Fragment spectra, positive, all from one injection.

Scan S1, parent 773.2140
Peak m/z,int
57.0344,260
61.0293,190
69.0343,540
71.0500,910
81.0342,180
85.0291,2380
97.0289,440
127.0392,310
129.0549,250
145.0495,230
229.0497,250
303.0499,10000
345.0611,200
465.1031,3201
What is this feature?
Likely formula C33H40O21 ([M+H]+, ion C33H41O21+). Class: Flavonoids. (p = 0.98). Collision energy 27.5.
Possible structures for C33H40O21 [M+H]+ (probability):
- CC1OC(OC2C(Oc3c(-c4ccc(O)c(O)c4)oc4cc(OC5OC(CO)C(O)C(O)C5O)cc(O)c4c3=O)OC(CO)C(O)C2O)C(O)C(O)C1O: 0.08
- CC1OC(OCC2OC(Oc3c(-c4ccc(O)cc4)oc4cc(O)c(OC5OC(CO)C(O)C(O)C5O)c(O)c4c3=O)C(O)C(O)C2O)C(O)C(O)C1O: 0.04
- CC1OC(OCC2OC(Oc3cc(O)c4c(=O)c(OC5OC(CO)C(O)C(O)C5O)c(-c5ccc(O)c(O)c5)oc4c3)C(O)C(O)C2O)C(O)C(O)C1O: 0.03
- other: 0.85
Peak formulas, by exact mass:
- 69.0343: C4H5O+
- 71.0500: C4H7O+
- 85.0291: C4H5O2+
- 97.0289: C5H5O2+
- 303.0499: C15H11O7+
- 465.1031: C21H21O12+

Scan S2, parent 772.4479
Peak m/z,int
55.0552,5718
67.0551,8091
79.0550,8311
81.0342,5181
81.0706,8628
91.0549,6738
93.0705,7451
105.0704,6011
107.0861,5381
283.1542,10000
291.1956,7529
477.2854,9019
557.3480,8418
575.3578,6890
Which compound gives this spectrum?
Likely formula C39H62O14 ([M+NH4]+, ion C39H66NO14+). (p = 0.82). Collision energy 27.5.
Peak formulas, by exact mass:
- 55.0552: C4H7+
- 67.0551: C5H7+
- 79.0550: C6H7+
- 81.0342: C5H5O+
- 81.0706: C6H9+
- 91.0549: C7H7+
- 93.0705: C7H9+
- 105.0704: C8H9+
- 107.0861: C8H11+
- 283.1542: C15H23O5+
- 291.1956: C18H27O3+
- 477.2854: C27H41O7+
- 575.3578: C33H51O8+

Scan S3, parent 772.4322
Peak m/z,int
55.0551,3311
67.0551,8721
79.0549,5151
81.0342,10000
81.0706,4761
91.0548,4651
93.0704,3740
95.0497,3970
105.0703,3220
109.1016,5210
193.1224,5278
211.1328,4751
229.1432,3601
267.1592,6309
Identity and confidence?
Low-mass fragments fit 109.1016 C8H13+, 105.0703 C8H9+, 95.0497 C6H7O+, 93.0704 C7H9+, 91.0548 C7H7+. Commonly read as 91.0548 (benzyl or tropylium), though other structures fit. Collision energy 27.5.

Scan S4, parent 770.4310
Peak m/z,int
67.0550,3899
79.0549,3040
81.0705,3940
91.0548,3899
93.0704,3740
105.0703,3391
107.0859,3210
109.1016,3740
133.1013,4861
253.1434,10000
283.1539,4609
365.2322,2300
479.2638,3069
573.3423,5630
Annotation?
Likely formula C39H60O14 ([M+NH4]+, ion C39H64NO14+). (p = 0.77). Collision energy 27.5.
Peak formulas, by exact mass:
- 67.0550: C5H7+
- 79.0549: C6H7+
- 81.0705: C6H9+
- 91.0548: C7H7+
- 93.0704: C7H9+
- 105.0703: C8H9+
- 107.0859: C8H11+
- 109.1016: C8H13+
- 133.1013: C10H13+
- 253.1434: C14H21O4+
- 283.1539: C15H23O5+
- 365.2322: C21H33O5+
- 479.2638: C26H39O8+
- 573.3423: C33H49O8+

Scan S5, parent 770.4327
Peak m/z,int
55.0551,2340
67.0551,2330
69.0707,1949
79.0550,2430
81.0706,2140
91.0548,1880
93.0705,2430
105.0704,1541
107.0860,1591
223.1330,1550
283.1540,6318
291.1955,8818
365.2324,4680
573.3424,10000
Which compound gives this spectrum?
Likely formula C39H60O14 ([M+NH4]+, ion C39H64NO14+). (p = 0.75). Collision energy 27.5.
Peak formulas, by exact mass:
- 55.0551: C4H7+
- 67.0551: C5H7+
- 69.0707: C5H9+
- 79.0550: C6H7+
- 81.0706: C6H9+
- 91.0548: C7H7+
- 93.0705: C7H9+
- 105.0704: C8H9+
- 107.0860: C8H11+
- 223.1330: C13H19O3+
- 283.1540: C15H23O5+
- 291.1955: C18H27O3+
- 365.2324: C21H33O5+
- 573.3424: C33H49O8+

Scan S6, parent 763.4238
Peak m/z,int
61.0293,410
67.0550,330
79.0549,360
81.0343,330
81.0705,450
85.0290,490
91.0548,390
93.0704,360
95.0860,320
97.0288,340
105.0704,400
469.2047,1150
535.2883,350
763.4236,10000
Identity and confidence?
Best ion formula, uncertain: C39H64NaO13+. (p = 0.56). Collision energy 27.5.
Peak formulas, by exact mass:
- 61.0293: C2H5O2+
- 67.0550: C5H7+
- 79.0549: C6H7+
- 81.0343: C5H5O+
- 81.0705: C6H9+
- 85.0290: C4H5O2+
- 91.0548: C7H7+
- 93.0704: C7H9+
- 95.0860: C7H11+
- 97.0288: C5H5O2+
- 105.0704: C8H9+
- 469.2047: C21H34NaO10+
- 535.2883: C27H44NaO9+
- 763.4236: C39H64NaO13+ precursor

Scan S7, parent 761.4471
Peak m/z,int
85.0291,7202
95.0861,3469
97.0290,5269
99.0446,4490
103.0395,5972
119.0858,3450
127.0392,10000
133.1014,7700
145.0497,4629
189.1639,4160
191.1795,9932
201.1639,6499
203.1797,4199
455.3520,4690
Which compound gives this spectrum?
Best ion formula, uncertain: C42H65O12+. (p = 0.76). Collision energy 27.5.
Peak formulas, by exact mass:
- 85.0291: C4H5O2+
- 95.0861: C7H11+
- 97.0290: C5H5O2+
- 99.0446: C5H7O2+
- 103.0395: C4H7O3+
- 119.0858: C9H11+
- 127.0392: C6H7O3+
- 133.1014: C10H13+
- 145.0497: C6H9O4+
- 189.1639: C14H21+
- 191.1795: C14H23+
- 201.1639: C15H21+
- 203.1797: C15H23+
- 455.3520: C30H47O3+

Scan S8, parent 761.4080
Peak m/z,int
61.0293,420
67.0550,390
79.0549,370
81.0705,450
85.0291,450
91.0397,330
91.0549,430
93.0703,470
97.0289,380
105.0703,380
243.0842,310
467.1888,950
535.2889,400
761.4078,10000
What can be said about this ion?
Low-mass fragments fit 105.0703 C8H9+, 97.0289 C5H5O2+, 93.0703 C7H9+, 91.0549 C7H7+, 91.0397 C3H7O3+, 81.0705 C6H9+, 79.0549 C6H7+. Commonly read as 91.0549 (benzyl or tropylium), though other structures fit. Collision energy 27.5.

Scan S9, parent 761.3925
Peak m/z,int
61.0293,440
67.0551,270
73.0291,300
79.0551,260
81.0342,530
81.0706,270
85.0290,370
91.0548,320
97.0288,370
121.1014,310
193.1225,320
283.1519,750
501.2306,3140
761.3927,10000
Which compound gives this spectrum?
Likely formula C35H62O16 ([M+Na]+, ion C35H62NaO16+). (p = 0.75). Collision energy 27.5.
Peak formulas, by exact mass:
- 61.0293: C2H5O2+
- 67.0551: C5H7+
- 73.0291: C3H5O2+
- 79.0551: C6H7+
- 81.0342: C5H5O+
- 81.0706: C6H9+
- 85.0290: C4H5O2+
- 91.0548: C7H7+
- 97.0288: C5H5O2+
- 121.1014: C9H13+
- 193.1225: C12H17O2+
- 283.1519: C13H24NaO5+
- 501.2306: C22H38NaO11+
- 761.3927: C35H62NaO16+ precursor

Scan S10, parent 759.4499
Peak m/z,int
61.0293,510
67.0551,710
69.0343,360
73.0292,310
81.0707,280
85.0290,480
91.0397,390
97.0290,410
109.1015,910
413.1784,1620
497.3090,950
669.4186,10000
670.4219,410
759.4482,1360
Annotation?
Low-mass fragments fit 109.1015 C8H13+. Ranked ion formulas (unconfirmed): C37H68NaO14+ 0.11. Collision energy 27.5.

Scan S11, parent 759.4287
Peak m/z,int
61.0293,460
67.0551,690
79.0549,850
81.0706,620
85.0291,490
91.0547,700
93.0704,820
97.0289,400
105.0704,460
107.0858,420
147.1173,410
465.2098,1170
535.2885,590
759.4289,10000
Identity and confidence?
Low-mass fragments fit 147.1173 C11H15+, 107.0858 C8H11+, 105.0704 C8H9+, 97.0289 C5H5O2+, 93.0704 C7H9+, 91.0547 C7H7+, 85.0291 C4H5O2+, 79.0549 C6H7+. Commonly read as 91.0547 (benzyl or tropylium), though other structures fit. Collision energy 27.5.

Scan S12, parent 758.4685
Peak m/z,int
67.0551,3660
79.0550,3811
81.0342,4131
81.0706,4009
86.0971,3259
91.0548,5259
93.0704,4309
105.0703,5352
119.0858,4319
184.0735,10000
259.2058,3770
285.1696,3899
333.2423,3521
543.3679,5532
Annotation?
Low-mass fragments fit 119.0858 C9H11+, 105.0703 C8H9+, 93.0704 C7H9+, 91.0548 C7H7+, 86.0971 C5H12N+. Commonly read as 91.0548 (benzyl or tropylium), though other structures fit. Collision energy 27.5.

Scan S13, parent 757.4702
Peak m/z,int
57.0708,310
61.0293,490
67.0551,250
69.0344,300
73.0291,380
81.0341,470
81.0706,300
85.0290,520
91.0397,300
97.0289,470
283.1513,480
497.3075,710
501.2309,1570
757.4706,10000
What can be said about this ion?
Likely formula C38H70O13 ([M+Na]+, ion C38H70NaO13+). (p = 0.87). Collision energy 27.5.
Peak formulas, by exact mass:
- 57.0708: C4H9+
- 61.0293: C2H5O2+
- 67.0551: C5H7+
- 69.0344: C4H5O+
- 73.0291: C3H5O2+
- 81.0341: C5H5O+
- 81.0706: C6H9+
- 85.0290: C4H5O2+
- 91.0397: C3H7O3+
- 97.0289: C5H5O2+
- 283.1513: C13H24NaO5+
- 501.2309: C22H38NaO11+
- 757.4706: C38H70NaO13+ precursor

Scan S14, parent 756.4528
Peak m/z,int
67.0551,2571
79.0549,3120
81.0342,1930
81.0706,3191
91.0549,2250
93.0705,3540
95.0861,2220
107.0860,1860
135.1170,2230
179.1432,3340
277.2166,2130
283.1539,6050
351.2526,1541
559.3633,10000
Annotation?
Best ion formula, uncertain: C39H66NO13+. (p = 0.63). Collision energy 27.5.
Peak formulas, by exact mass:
- 67.0551: C5H7+
- 79.0549: C6H7+
- 81.0342: C5H5O+
- 81.0706: C6H9+
- 91.0549: C7H7+
- 93.0705: C7H9+
- 95.0861: C7H11+
- 107.0860: C8H11+
- 135.1170: C10H15+
- 179.1432: C12H19O+
- 277.2166: C18H29O2+
- 283.1539: C15H23O5+
- 559.3633: C33H51O7+

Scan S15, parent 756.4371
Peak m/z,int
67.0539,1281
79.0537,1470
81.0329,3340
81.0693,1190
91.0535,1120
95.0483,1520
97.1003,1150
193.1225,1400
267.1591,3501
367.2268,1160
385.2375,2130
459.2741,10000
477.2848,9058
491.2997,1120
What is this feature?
No confident match or formula. Collision energy 27.5.

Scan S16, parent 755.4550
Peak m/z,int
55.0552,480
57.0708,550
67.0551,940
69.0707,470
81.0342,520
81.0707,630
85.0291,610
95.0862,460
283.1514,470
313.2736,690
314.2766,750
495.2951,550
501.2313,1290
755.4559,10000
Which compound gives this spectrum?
Low-mass fragments fit 95.0862 C7H11+. Collision energy 27.5.

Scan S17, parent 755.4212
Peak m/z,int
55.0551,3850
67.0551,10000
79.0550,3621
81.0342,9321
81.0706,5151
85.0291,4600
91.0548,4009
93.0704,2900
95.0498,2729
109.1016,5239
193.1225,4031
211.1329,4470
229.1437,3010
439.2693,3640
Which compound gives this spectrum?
Best ion formula, uncertain: C39H63O14+. (p = 0.82). Collision energy 27.5.
Peak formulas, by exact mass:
- 55.0551: C4H7+
- 67.0551: C5H7+
- 79.0550: C6H7+
- 81.0342: C5H5O+
- 81.0706: C6H9+
- 85.0291: C4H5O2+
- 91.0548: C7H7+
- 93.0704: C7H9+
- 95.0498: C6H7O+
- 109.1016: C8H13+
- 193.1225: C12H17O2+
- 211.1329: C12H19O3+
- 229.1437: C12H21O4+
- 439.2693: C24H39O7+

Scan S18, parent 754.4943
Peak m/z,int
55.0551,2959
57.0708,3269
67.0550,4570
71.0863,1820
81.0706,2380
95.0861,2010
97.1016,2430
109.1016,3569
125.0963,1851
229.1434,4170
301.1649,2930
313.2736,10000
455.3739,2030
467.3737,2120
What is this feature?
Likely formula C37H68O14 ([M+NH4]+, ion C37H72NO14+). (p = 0.77). Collision energy 27.5.
Peak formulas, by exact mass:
- 55.0551: C4H7+
- 57.0708: C4H9+
- 67.0550: C5H7+
- 71.0863: C5H11+
- 81.0706: C6H9+
- 95.0861: C7H11+
- 97.1016: C7H13+
- 109.1016: C8H13+
- 125.0963: C8H13O+
- 229.1434: C12H21O4+
- 301.1649: C15H25O6+
- 313.2736: C19H37O3+
- 455.3739: C27H51O5+
- 467.3737: C28H51O5+

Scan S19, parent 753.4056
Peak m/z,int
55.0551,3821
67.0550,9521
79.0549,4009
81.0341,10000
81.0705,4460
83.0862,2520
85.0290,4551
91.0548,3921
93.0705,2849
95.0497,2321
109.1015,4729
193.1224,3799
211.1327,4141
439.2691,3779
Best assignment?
Low-mass fragments fit 109.1015 C8H13+, 95.0497 C6H7O+, 93.0705 C7H9+, 91.0548 C7H7+, 85.0290 C4H5O2+, 83.0862 C6H11+, 81.0705 C6H9+, 81.0341 C5H5O+. Commonly read as 91.0548 (benzyl or tropylium), though other structures fit. Collision energy 27.5.

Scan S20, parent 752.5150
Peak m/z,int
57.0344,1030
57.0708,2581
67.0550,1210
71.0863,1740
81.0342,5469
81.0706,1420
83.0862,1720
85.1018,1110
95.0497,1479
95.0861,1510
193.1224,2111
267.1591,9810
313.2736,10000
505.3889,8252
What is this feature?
Low-mass fragments fit 95.0861 C7H11+, 95.0497 C6H7O+, 85.1018 C6H13+, 83.0862 C6H11+, 81.0706 C6H9+, 81.0342 C5H5O+. Collision energy 27.5.

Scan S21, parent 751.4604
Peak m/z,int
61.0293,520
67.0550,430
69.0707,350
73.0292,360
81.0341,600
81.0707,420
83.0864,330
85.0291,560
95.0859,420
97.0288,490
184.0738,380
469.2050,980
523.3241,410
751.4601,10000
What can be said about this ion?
Low-mass fragments fit 97.0288 C5H5O2+, 95.0859 C7H11+, 85.0291 C4H5O2+, 81.0341 C5H5O+. Collision energy 27.5.

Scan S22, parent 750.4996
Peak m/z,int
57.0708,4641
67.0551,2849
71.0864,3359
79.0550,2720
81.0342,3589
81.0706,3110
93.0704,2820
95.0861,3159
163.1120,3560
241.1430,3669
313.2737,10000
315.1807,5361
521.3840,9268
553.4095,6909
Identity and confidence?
Low-mass fragments fit 163.1120 C11H15O+, 95.0861 C7H11+, 93.0704 C7H9+. Collision energy 27.5.

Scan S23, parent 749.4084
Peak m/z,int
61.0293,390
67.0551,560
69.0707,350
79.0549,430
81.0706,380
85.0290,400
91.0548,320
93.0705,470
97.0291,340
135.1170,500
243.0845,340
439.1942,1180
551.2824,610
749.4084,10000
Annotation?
Best ion formula, uncertain: C38H62NaO13+. (p = 0.63). Collision energy 27.5.
Peak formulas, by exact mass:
- 61.0293: C2H5O2+
- 67.0551: C5H7+
- 69.0707: C5H9+
- 79.0549: C6H7+
- 81.0706: C6H9+
- 85.0290: C4H5O2+
- 91.0548: C7H7+
- 93.0705: C7H9+
- 97.0291: C5H5O2+
- 135.1170: C10H15+
- 243.0845: C9H16NaO6+
- 439.1942: C20H32NaO9+
- 551.2824: C27H44NaO10+
- 749.4084: C38H62NaO13+ precursor

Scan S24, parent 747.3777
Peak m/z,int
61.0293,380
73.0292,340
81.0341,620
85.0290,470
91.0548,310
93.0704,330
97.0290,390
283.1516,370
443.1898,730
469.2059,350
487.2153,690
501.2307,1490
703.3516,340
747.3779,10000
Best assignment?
Likely formula C34H60O16 ([M+Na]+, ion C34H60NaO16+). (p = 0.77). Collision energy 27.5.
Peak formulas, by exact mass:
- 61.0293: C2H5O2+
- 73.0292: C3H5O2+
- 81.0341: C5H5O+
- 85.0290: C4H5O2+
- 91.0548: C7H7+
- 93.0704: C7H9+
- 97.0290: C5H5O2+
- 283.1516: C13H24NaO5+
- 443.1898: C19H32NaO10+
- 469.2059: C21H34NaO10+
- 487.2153: C21H36NaO11+
- 501.2307: C22H38NaO11+
- 703.3516: C32H56NaO15+
- 747.3779: C34H60NaO16+ precursor

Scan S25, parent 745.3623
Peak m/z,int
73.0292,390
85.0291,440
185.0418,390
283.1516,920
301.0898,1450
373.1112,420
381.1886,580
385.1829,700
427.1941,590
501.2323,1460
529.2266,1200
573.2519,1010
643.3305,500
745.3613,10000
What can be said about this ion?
Best ion formula, uncertain: C34H58NaO16+. (p = 0.59). Collision energy 27.5.
Peak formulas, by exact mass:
- 73.0292: C3H5O2+
- 85.0291: C4H5O2+
- 185.0418: C6H10NaO5+
- 283.1516: C13H24NaO5+
- 301.0898: C11H18NaO8+
- 373.1112: C14H22NaO10+
- 381.1886: C18H30NaO7+
- 427.1941: C19H32NaO9+
- 501.2323: C22H38NaO11+
- 529.2266: C23H38NaO12+
- 573.2519: C25H42NaO13+
- 643.3305: C30H52NaO13+
- 745.3613: C34H58NaO16+ precursor

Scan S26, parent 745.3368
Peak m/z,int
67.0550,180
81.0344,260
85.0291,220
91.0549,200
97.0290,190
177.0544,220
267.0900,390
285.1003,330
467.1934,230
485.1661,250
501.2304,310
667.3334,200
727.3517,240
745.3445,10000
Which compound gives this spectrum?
Low-mass fragments fit 97.0290 C5H5O2+, 91.0549 C7H7+. Commonly read as 91.0549 (benzyl or tropylium), though other structures fit. Collision energy 27.5.

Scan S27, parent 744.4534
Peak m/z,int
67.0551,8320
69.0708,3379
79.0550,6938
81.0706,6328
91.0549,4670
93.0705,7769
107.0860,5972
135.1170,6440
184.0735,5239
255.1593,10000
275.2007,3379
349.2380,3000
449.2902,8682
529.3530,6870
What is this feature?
Low-mass fragments fit 135.1170 C10H15+, 107.0860 C8H11+, 93.0705 C7H9+, 91.0549 C7H7+. Commonly read as 91.0549 (benzyl or tropylium), though other structures fit. Collision energy 27.5.

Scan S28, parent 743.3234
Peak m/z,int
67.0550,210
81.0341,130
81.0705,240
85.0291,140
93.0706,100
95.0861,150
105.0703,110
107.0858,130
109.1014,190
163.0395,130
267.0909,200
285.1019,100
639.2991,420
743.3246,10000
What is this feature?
Low-mass fragments fit 109.1014 C8H13+, 107.0858 C8H11+, 105.0703 C8H9+, 95.0861 C7H11+, 85.0291 C4H5O2+, 81.0705 C6H9+, 81.0341 C5H5O+. Collision energy 27.5.

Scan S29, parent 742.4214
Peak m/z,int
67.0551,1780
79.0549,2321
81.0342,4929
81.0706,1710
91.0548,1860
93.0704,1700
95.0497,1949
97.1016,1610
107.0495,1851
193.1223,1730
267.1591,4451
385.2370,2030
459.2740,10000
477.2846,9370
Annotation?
Low-mass fragments fit 107.0495 C7H7O+, 97.1016 C7H13+, 95.0497 C6H7O+, 93.0704 C7H9+, 91.0548 C7H7+, 81.0706 C6H9+, 81.0342 C5H5O+, 79.0549 C6H7+. Commonly read as 91.0548 (benzyl or tropylium), though other structures fit. Collision energy 27.5.

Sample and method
Species named by the depositors: Gardenia jasminoides
Mass spectrometer: Q Exactive
Study: Reference metabolome of Gardenia jasminoides, several tissues, redundant spectra removed
